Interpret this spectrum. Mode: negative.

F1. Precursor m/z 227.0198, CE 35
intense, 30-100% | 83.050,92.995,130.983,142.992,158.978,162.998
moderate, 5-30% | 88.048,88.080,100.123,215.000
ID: The ion is C9H7O7-. This scan alone may not settle the call. Some main peaks are unassigned, so the spectrum may be mixed. The spectrum may be mixed. Observed at 344 s.

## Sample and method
Organism or sample type: Vibrio cholerae
MS platform: Thermo Fusion Orbitrap
Study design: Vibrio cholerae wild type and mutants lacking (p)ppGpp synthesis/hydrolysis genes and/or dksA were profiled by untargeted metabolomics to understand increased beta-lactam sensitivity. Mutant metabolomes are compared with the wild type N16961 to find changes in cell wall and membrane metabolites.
Material: bacterial cells
Method: rp neg
Strain: N16961 background
Run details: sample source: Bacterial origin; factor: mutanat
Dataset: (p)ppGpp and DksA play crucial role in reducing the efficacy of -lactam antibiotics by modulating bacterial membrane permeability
